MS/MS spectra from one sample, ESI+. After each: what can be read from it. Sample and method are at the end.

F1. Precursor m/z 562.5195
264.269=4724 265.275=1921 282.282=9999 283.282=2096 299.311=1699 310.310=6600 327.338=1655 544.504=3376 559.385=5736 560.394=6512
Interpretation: Ion formula C36H68NO3+; adduct and structure open. A better scan would help confirm this. RT = 9.5 min

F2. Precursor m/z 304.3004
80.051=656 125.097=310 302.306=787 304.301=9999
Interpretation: Ion formula C21H38N+; adduct and structure open. A better scan would help confirm this. RT = 9.5 min

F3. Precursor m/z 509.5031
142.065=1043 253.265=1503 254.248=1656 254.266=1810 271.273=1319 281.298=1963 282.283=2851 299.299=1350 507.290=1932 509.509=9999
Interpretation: Low-mass fragments fit 142.065 C10H8N+. Formula: undetermined. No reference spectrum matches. RT = 9.7 min

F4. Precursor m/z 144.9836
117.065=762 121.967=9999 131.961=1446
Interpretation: Best ion formula, uncertain: C5H2N2NaS+. A better scan would help confirm this. Some main peaks are unassigned, so the spectrum may be mixed. RT = 9.8 min

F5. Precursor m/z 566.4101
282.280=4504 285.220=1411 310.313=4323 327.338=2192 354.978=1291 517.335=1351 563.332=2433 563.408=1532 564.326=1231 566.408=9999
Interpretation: Formula: undetermined. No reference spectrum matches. RT = 9.8 min

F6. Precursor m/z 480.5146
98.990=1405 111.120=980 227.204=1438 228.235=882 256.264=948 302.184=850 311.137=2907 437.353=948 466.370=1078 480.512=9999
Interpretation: Best ion formula, uncertain: C32H66NO+. A better scan would help confirm this. RT = 9.4 min

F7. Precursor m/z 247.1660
124.087=9999 [C6H10N3+ (C6H9N3 lost)] 125.092=2363 148.089=2536 206.145=749 228.161=691 229.084=980 230.141=1412 245.213=547
Interpretation: Ion formula C12H19N6+; adduct and structure open. A better scan would help confirm this. (p = 0.97). RT = 9.5 min

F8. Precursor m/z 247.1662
80.952=433 124.087=9999 [C6H10N3+ (C6H9N3 lost)] 135.123=446 148.084=1001 165.114=920 [C8H13N4+ (C4H6N2 lost)] 203.212=311 206.142=460
Interpretation: Best ion formula, uncertain: C12H19N6+. (p = 0.74). RT = 9.6 min

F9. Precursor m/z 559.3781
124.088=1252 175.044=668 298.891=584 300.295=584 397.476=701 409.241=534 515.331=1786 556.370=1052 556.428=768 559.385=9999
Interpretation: Formula: undetermined. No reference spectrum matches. RT = 9.7 min

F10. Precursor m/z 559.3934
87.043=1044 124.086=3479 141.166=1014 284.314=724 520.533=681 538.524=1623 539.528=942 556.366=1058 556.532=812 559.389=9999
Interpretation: Low-mass fragments fit 124.086 C6H10N3+, 87.043 C4H7O2+. Formula: undetermined. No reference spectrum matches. RT = 9.4 min

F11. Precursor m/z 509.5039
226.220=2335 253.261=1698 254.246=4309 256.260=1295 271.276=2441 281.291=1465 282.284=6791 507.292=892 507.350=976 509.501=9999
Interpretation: Best ion formula, uncertain: C32H65N2O2+. A better scan would help confirm this. RT = 9.7 min

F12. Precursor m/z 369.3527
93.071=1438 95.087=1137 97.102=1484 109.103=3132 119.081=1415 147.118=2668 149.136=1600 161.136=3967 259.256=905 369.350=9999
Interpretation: Ion formula C27H45+; adduct and structure open. A better scan would help confirm this. RT = 9.6 min

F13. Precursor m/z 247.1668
79.053=543 80.952=329 124.088=9999 [C6H10N3+ (C6H9N3 lost)] 148.090=592 149.093=921 165.090=477 165.112=493 [C8H13N4+ (C4H6N2 lost)] 189.119=460 223.987=428 245.110=658
Interpretation: Best ion formula, uncertain: C12H19N6+. A better scan would help confirm this. (p = 0.89). RT = 9.6 min

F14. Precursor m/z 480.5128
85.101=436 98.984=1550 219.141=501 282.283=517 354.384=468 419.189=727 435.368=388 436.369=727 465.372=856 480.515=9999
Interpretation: Best ion formula, uncertain: C32H66NO+. A better scan would help confirm this. RT = 9.4 min

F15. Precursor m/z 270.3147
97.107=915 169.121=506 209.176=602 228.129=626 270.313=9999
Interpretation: Best ion formula, uncertain: C18H40N+. A better scan would help confirm this. RT = 9.5 min

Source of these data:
Source: Homo sapiens
Acquired on: maXis
Study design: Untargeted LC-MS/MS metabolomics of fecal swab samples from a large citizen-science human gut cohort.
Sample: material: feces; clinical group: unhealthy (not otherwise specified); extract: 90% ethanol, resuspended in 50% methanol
Title: AmericanGut3K dataset
